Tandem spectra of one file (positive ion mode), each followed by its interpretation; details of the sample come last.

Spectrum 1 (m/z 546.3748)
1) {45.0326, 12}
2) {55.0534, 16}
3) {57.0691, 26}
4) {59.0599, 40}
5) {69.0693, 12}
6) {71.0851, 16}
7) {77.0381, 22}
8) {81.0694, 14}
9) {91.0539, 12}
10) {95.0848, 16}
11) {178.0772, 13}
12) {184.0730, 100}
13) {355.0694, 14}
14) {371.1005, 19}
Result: Low-mass fragments fit 91.0539 C7H7+, 71.0851 C5H11+. Formula: undetermined. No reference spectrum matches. Eluted at 18.4 min.

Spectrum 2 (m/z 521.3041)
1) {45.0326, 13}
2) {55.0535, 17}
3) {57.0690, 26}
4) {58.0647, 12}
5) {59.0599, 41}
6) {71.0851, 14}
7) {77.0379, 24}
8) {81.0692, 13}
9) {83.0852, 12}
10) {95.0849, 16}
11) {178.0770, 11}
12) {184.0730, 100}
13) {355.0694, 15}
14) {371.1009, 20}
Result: Low-mass fragments fit 83.0852 C6H11+, 71.0851 C5H11+. Formula: undetermined. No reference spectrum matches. Eluted at 18.5 min.

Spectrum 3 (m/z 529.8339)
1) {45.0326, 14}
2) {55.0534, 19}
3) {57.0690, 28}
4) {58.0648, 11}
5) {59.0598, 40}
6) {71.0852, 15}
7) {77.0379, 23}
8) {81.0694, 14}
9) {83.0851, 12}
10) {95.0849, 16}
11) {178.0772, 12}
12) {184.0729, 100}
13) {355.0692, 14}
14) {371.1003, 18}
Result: Low-mass fragments fit 71.0852 C5H11+, 58.0648 C3H8N+. Formula: undetermined. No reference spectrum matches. Eluted at 18.5 min.

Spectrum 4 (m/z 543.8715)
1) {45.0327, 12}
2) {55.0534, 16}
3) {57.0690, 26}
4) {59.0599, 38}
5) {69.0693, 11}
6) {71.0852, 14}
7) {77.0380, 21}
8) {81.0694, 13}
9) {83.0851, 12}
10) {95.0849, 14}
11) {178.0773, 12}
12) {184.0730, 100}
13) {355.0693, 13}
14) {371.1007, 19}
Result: Low-mass fragments fit 71.0852 C5H11+. Formula: undetermined. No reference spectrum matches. Eluted at 18.4 min.

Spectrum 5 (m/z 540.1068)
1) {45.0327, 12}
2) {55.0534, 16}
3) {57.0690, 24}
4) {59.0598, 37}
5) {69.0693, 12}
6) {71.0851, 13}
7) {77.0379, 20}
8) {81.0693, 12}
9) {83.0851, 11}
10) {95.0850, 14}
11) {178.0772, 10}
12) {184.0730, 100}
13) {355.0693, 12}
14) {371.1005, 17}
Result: Formula: undetermined. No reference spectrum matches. Eluted at 18.4 min.

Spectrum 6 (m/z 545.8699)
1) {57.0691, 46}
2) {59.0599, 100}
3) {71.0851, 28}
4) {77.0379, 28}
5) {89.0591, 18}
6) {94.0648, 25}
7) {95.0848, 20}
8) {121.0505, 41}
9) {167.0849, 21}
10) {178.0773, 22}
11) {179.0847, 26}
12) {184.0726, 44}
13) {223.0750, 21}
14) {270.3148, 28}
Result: Low-mass fragments fit 94.0648 C6H8N+, 71.0851 C5H11+. Formula: undetermined. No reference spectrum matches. Eluted at 18.4 min.

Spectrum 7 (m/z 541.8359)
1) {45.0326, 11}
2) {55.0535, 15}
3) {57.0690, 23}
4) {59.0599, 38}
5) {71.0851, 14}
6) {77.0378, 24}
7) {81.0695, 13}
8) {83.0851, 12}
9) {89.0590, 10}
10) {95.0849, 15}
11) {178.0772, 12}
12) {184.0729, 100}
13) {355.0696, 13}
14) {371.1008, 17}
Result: Low-mass fragments fit 83.0851 C6H11+. Formula: undetermined. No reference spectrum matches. Eluted at 18.4 min.

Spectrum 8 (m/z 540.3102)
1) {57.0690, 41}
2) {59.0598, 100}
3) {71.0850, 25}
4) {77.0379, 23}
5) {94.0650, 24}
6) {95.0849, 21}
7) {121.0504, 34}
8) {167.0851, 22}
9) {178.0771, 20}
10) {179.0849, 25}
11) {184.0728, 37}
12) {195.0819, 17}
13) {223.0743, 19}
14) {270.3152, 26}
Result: Low-mass fragments fit 94.0650 C6H8N+. Formula: undetermined. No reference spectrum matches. Eluted at 18.5 min.

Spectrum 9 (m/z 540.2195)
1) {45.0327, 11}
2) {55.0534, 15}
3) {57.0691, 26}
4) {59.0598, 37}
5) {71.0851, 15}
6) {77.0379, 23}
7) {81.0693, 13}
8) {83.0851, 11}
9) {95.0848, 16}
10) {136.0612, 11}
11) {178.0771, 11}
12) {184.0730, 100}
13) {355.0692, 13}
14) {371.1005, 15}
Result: Low-mass fragments fit 83.0851 C6H11+. Formula: undetermined. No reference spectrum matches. Eluted at 18.4 min.

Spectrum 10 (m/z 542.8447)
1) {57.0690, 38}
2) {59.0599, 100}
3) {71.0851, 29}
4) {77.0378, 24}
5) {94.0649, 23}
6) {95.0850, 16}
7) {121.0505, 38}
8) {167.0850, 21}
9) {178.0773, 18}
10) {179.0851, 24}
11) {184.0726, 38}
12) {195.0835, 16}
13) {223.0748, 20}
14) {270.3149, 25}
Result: Low-mass fragments fit 94.0649 C6H8N+, 71.0851 C5H11+. Formula: undetermined. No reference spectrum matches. Eluted at 18.4 min.

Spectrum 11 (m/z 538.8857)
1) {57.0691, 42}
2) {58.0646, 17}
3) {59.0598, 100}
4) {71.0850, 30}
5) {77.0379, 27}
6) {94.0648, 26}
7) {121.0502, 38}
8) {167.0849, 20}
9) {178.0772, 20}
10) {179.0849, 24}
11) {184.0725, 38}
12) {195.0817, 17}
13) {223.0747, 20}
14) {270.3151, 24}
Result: Low-mass fragments fit 94.0648 C6H8N+. Formula: undetermined. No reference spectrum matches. Eluted at 18.4 min.

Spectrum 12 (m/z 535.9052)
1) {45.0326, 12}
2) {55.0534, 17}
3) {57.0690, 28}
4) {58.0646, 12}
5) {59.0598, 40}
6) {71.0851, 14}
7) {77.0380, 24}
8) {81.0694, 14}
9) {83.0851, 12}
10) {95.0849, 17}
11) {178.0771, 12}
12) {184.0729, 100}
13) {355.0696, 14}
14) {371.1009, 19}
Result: Low-mass fragments fit 71.0851 C5H11+. Formula: undetermined. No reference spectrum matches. Eluted at 18.5 min.

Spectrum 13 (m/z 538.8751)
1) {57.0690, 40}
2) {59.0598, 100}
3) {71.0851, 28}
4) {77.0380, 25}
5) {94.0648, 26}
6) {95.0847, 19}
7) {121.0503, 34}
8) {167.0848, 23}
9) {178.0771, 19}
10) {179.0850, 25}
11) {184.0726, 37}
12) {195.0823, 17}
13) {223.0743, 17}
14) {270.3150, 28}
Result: Low-mass fragments fit 94.0648 C6H8N+. Formula: undetermined. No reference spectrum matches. Eluted at 18.4 min.

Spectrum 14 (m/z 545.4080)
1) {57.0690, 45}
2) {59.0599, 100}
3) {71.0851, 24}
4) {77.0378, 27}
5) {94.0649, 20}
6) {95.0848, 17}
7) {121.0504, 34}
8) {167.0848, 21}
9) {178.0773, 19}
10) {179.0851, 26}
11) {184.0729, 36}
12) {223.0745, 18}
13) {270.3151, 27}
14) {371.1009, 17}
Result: Low-mass fragments fit 94.0649 C6H8N+. Formula: undetermined. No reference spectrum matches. Eluted at 18.5 min.

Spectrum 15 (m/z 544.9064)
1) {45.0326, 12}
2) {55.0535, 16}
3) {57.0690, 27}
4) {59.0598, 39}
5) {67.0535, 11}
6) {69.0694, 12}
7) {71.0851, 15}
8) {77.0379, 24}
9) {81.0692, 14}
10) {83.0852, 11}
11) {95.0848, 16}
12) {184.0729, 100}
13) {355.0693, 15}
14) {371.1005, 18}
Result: Low-mass fragments fit 83.0852 C6H11+. Formula: undetermined. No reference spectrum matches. Eluted at 18.5 min.

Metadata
Study organism: Water
Run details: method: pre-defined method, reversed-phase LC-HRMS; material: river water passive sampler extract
Keywords: Network
